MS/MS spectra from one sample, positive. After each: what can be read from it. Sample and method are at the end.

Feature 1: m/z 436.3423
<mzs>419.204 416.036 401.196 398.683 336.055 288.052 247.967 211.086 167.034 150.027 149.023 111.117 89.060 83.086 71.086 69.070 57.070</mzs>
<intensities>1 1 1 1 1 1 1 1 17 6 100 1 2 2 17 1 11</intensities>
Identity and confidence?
Likely formula C26H42O4 ([M+NH4]+, ion C26H46NO4+). Class: Benzene and substituted derivatives. (p = 0.92). Retention 18 s.
Ranked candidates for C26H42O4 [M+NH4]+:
- 11% Dinonyl phthalate, CCCCCCCCCOC(=O)c1ccccc1C(=O)OCCCCCCCCC
- 5% Octyl decyl phthalate, CCCCCCCCCCOC(=O)c1ccccc1C(=O)OCCCCCCCC
- 4% 1-O-heptyl 2-O-undecyl benzene-1,2-dicarboxylate, CCCCCCCCCCCOC(=O)c1ccccc1C(=O)OCCCCCCC
- 3% bis(2-ethylheptyl) benzene-1,2-dicarboxylate, CCCCCC(CC)COC(=O)c1ccccc1C(=O)OCC(CC)CCCCC
- 77% not listed

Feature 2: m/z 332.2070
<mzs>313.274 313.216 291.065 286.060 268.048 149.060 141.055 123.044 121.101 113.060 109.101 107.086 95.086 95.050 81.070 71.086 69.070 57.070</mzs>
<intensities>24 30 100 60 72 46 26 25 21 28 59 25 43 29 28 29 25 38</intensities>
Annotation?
Best ion formula, uncertain: C16H30NO6+. A better scan would help confirm this. (p = 0.79). Retention 16 s.

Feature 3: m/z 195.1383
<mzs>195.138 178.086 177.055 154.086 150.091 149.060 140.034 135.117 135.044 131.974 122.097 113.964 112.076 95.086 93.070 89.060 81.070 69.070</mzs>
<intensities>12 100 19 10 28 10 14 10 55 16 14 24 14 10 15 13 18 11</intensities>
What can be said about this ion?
Neutral losses: C2H4O2 to 135.117. Likely formula C12H18O2 ([M+H]+, ion C12H19O2+). Some main peaks are unassigned, so the spectrum may be mixed. Retention 21 s.

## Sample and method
Source: Alternaria
Mass spectrometer: Q Exactive
Preparation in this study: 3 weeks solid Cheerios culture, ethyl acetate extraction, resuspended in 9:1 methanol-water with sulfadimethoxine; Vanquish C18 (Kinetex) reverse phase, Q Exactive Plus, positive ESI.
Extract: ethyl acetate
Time: 3 weeks
Method: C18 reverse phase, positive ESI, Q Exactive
Material: fungal culture extract
Data set: Chemical and Genetic Fungal Diversity
Keywords: LCMS, ALTERNARIA
MassIVE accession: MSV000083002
